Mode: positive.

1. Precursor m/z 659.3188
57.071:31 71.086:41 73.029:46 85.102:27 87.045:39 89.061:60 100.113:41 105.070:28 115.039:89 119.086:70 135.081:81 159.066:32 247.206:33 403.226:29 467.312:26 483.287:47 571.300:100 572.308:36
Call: Low-mass fragments fit 135.081 C9H11O+, 119.086 C9H11+, 115.039 C5H7O3+, 105.070 C8H9+, 100.113 C6H14N+, 89.061 C4H9O2+, 87.045 C4H7O2+, 85.102 C6H13+. Retention 15.5 min.

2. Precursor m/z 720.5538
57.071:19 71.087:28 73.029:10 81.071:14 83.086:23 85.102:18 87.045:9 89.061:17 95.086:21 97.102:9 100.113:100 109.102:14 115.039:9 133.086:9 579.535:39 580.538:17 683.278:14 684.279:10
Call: Tentative composition C39H79NO8P+. Class: Glycerophospholipids. Retention 15.5 min.
Assigned peaks: 57.071 C4H9+; 71.087 C5H11+; 73.029 C3H5O2+; 81.071 C6H9+; 83.086 C6H11+; 85.102 C6H13+; 87.045 C4H7O2+; 95.086 C7H11+; 97.102 C7H13+; 100.113 C6H14N+; 109.102 C8H13+; 115.039 C5H7O3+; 579.535 C37H71O4+ (C2H8NO4P lost)

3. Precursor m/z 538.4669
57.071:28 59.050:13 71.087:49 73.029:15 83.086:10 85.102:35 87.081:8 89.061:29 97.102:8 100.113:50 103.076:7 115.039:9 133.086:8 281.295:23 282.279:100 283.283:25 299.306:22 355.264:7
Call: Ion formula C29H64NO7+; adduct and structure open. Retention 15.5 min.
Assigned peaks: 57.071 C4H9+; 59.050 C3H7O+; 71.087 C5H11+; 73.029 C3H5O2+; 83.086 C6H11+; 85.102 C6H13+; 87.081 C5H11O+; 97.102 C7H13+; 103.076 C5H11O2+; 115.039 C5H7O3+

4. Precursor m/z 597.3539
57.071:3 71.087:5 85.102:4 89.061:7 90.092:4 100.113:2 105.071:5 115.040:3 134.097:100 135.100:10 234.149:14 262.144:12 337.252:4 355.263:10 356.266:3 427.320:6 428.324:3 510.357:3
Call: Low-mass fragments fit 134.097 C9H12N+, 89.061 C4H9O2+. Retention 15.5 min.

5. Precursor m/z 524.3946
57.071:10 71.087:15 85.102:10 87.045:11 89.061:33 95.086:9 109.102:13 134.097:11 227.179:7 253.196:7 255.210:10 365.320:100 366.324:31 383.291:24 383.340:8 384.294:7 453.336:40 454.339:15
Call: Likely formula C30H50O6 ([M+NH4]+, ion C30H54NO6+). Retention 15.6 min.
Assigned peaks: 57.071 C4H9+; 71.087 C5H11+; 85.102 C6H13+; 87.045 C4H7O2+; 95.086 C7H11+; 109.102 C8H13+; 253.196 C19H25+; 365.320 C27H41+ (C3H13NO6 lost); 453.336 C30H45O3+ (H9NO3 lost)

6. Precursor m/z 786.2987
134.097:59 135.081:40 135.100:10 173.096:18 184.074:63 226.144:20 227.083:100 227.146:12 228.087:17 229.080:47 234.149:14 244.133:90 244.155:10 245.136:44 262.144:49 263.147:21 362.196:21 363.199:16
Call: Low-mass fragments fit 135.081 C9H11O+, 134.097 C9H12N+. Retention 15.6 min.

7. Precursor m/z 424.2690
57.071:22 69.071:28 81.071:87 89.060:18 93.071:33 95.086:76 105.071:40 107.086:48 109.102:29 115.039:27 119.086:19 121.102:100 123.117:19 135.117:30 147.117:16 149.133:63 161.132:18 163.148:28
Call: Tentative composition C23H38NO6+. Retention 15.6 min.
Assigned peaks: 57.071 C4H9+; 69.071 C5H9+; 81.071 C6H9+; 93.071 C7H9+; 95.086 C7H11+; 105.071 C8H9+; 107.086 C8H11+; 109.102 C8H13+; 115.039 C5H7O3+; 119.086 C9H11+; 121.102 C9H13+; 123.117 C9H15+; 135.117 C10H15+; 147.117 C11H15+; 149.133 C11H17+; 161.132 C12H17+; 163.148 C12H19+

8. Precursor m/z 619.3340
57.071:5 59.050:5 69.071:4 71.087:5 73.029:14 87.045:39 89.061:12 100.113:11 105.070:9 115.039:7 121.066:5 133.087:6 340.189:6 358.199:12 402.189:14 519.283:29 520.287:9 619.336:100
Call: Low-mass fragments fit 133.087 C6H13O3+, 121.066 C8H9O+, 115.039 C5H7O3+, 105.070 C8H9+, 100.113 C6H14N+, 89.061 C4H9O2+, 87.045 C4H7O2+. Retention 15.6 min.

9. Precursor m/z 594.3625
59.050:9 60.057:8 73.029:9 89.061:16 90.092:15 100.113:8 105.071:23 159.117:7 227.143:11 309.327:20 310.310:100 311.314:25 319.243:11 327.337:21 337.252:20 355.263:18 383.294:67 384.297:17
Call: Low-mass fragments fit 159.117 C12H15+, 105.071 C8H9+, 100.113 C6H14N+, 90.092 C4H12NO+, 89.061 C4H9O2+, 73.029 C3H5O2+. Retention 15.6 min.

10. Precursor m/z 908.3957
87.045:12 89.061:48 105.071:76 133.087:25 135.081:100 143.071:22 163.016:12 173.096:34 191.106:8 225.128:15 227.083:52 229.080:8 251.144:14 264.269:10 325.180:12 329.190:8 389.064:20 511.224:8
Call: Low-mass fragments fit 135.081 C9H11O+, 133.087 C6H13O3+, 105.071 C8H9+, 89.061 C4H9O2+, 87.045 C4H7O2+. Retention 15.6 min.

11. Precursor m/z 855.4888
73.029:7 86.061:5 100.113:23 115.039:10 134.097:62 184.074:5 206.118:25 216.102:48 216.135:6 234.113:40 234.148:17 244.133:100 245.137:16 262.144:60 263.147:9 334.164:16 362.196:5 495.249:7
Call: Low-mass fragments fit 134.097 C9H12N+, 115.039 C5H7O3+, 100.113 C6H14N+, 73.029 C3H5O2+. Retention 15.6 min.

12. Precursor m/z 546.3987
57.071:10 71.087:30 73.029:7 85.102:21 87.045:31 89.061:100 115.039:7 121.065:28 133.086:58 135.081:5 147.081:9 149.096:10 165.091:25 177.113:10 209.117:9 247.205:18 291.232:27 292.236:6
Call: [M+NH4]+ of C29H52O8; a weak lead is CCCCCCCCCc1ccc(OCCOCCOCCOCCOCCOCCOCCO)cc1 or something close to it. Class: Benzene and substituted derivatives. Retention 15.7 min.
Assigned peaks: 57.071 C4H9+; 71.087 C5H11+; 73.029 C3H5O2+; 85.102 C6H13+; 87.045 C4H7O2+; 115.039 C5H7O3+; 121.065 C8H9O+; 135.081 C9H11O+; 147.081 C10H11O+; 149.096 C10H13O+; 165.091 C10H13O2+; 209.117 C12H17O3+; 247.205 C17H27O+; 291.232 C19H31O2+
Structure candidates for C29H52O8 [M+NH4]+, most likely first: 22% CCCCCCCCCc1ccc(OCCOCCOCCOCCOCCOCCOCCO)cc1; 18% CCCCCCC(C)(C)c1ccc(OCCOCCOCCOCCOCCOCCOCCO)cc1; 60% other

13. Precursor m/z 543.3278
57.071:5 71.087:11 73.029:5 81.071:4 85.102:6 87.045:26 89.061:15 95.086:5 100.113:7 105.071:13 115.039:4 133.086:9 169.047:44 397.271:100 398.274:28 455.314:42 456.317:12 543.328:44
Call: Tentative composition C30H48NaO7+. Retention 15.7 min.
Assigned peaks: 57.071 C4H9+; 71.087 C5H11+; 73.029 C3H5O2+; 81.071 C6H9+; 85.102 C6H13+; 87.045 C4H7O2+; 95.086 C7H11+; 105.071 C8H9+; 115.039 C5H7O3+; 169.047 C6H10NaO4+; 397.271 C24H38NaO3+ (C6H10O4 lost); 455.314 C27H44NaO4+ (C3H4O3 lost); 543.328 C30H48NaO7+ (precursor)

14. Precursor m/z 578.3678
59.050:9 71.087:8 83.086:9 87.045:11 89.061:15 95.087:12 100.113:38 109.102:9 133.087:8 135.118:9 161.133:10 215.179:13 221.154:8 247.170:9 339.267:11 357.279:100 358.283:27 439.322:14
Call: Tentative composition C32H52NO8+. Retention 15.7 min.
Assigned peaks: 71.087 C5H11+; 83.086 C6H11+; 87.045 C4H7O2+; 95.087 C7H11+; 109.102 C8H13+; 135.118 C10H15+; 161.133 C12H17+; 215.179 C16H23+; 221.154 C14H21O2+; 247.170 C16H23O2+; 357.279 C24H37O2+; 439.322 C29H43O3+ (C3H9NO5 lost)

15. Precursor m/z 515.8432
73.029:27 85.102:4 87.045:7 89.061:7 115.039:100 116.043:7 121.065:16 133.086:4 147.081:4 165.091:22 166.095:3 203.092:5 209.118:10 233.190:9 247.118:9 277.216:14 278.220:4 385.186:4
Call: Low-mass fragments fit 121.065 C8H9O+, 115.039 C5H7O3+, 89.061 C4H9O2+, 87.045 C4H7O2+. Retention 15.8 min.

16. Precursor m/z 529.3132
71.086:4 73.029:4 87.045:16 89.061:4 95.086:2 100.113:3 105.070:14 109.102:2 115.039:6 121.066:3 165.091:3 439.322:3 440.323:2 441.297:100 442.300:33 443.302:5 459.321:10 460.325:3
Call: Tentative composition C29H46NaO7+. This ion alone may not settle the call. Retention 15.9 min.

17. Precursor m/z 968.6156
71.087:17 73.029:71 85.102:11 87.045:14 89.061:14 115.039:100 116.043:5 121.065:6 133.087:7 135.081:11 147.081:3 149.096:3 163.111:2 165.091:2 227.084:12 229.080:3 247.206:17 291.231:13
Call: Low-mass fragments fit 135.081 C9H11O+, 133.087 C6H13O3+, 121.065 C8H9O+, 115.039 C5H7O3+, 89.061 C4H9O2+, 87.045 C4H7O2+, 85.102 C6H13+. Retention 15.9 min.

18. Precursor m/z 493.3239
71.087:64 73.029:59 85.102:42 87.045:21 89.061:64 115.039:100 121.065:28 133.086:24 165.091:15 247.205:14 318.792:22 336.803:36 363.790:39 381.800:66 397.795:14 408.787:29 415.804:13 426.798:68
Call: Low-mass fragments fit 133.086 C6H13O3+, 121.065 C8H9O+, 115.039 C5H7O3+, 89.061 C4H9O2+, 87.045 C4H7O2+, 85.102 C6H13+. Retention 15.9 min.

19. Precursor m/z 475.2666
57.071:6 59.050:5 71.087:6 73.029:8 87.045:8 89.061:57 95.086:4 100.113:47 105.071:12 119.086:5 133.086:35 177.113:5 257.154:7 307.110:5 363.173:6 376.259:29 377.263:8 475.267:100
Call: Likely formula C25H40O7 ([M+Na]+, ion C25H40NaO7+). This ion alone may not settle the call. Retention 15.9 min.
Assigned peaks: 57.071 C4H9+; 59.050 C3H7O+; 71.087 C5H11+; 73.029 C3H5O2+; 87.045 C4H7O2+; 95.086 C7H11+; 105.071 C8H9+; 119.086 C9H11+; 257.154 C17H21O2+; 475.267 C25H40NaO7+ (precursor)

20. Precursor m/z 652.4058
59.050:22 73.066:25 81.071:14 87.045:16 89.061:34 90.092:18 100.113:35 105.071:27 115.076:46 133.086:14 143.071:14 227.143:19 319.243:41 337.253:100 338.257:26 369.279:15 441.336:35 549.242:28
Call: Tentative composition C35H58NO10+. This spectrum alone may not be enough to confirm it. Retention 16.0 min.
Assigned peaks: 59.050 C3H7O+; 73.066 C4H9O+; 81.071 C6H9+; 87.045 C4H7O2+; 105.071 C8H9+; 115.076 C6H11O2+; 227.143 C16H19O+; 319.243 C24H31+; 337.253 C24H33O+; 369.279 C25H37O2+; 441.336 C29H45O3+

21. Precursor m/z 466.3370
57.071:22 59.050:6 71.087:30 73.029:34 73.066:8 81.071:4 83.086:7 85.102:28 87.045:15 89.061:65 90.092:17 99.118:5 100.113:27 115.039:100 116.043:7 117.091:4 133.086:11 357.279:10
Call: Tentative composition C23H48NO8+. Retention 16.0 min.
Assigned peaks: 57.071 C4H9+; 59.050 C3H7O+; 71.087 C5H11+; 73.029 C3H5O2+; 73.066 C4H9O+; 81.071 C6H9+; 83.086 C6H11+; 85.102 C6H13+; 87.045 C4H7O2+; 89.061 C4H9O2+; 99.118 C7H15+; 115.039 C5H7O3+; 117.091 C6H13O2+; 133.086 C6H13O3+

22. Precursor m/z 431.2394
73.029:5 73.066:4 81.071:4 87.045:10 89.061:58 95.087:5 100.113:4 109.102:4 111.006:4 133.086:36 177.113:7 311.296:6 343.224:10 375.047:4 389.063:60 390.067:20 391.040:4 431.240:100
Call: Low-mass fragments fit 133.086 C6H13O3+, 109.102 C8H13+, 100.113 C6H14N+, 95.087 C7H11+, 89.061 C4H9O2+, 87.045 C4H7O2+, 73.066 C4H9O+. Retention 16.0 min.

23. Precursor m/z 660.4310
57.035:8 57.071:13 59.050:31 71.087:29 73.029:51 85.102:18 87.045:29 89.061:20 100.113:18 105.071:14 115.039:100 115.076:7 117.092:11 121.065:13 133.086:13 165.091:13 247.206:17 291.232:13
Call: Likely formula C34H58O11 ([M+NH4]+, ion C34H62NO11+). Retention 16.0 min.
Assigned peaks: 57.035 C3H5O+; 57.071 C4H9+; 59.050 C3H7O+; 71.087 C5H11+; 73.029 C3H5O2+; 85.102 C6H13+; 87.045 C4H7O2+; 89.061 C4H9O2+; 105.071 C8H9+; 115.039 C5H7O3+; 115.076 C6H11O2+; 117.092 C6H13O2+; 121.065 C8H9O+; 133.086 C6H13O3+; 165.091 C10H13O2+; 247.206 C17H27O+; 291.232 C19H31O2+

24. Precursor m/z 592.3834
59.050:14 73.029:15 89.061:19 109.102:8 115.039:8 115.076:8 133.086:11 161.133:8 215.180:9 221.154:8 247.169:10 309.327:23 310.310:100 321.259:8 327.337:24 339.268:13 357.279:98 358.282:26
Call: Low-mass fragments fit 161.133 C12H17+, 115.076 C6H11O2+, 115.039 C5H7O3+, 109.102 C8H13+, 89.061 C4H9O2+. Retention 16.0 min.

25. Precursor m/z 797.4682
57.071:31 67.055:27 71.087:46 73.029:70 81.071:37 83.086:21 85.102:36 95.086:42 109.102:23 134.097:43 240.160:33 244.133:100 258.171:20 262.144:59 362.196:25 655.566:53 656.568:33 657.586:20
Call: Low-mass fragments fit 134.097 C9H12N+, 109.102 C8H13+, 95.086 C7H11+, 85.102 C6H13+, 83.086 C6H11+, 81.071 C6H9+. Retention 16.0 min.

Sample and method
Species: Fusarium fujikuroi
MS platform: Q Exactive
Sample: treatment: conditioned medium of R. solanacearum GMI1000 (ralsolamycin producer); medium: high-nitrogen ICI medium (60 mM NH4NO3); material: culture extract
Data set: Fusarium
MassIVE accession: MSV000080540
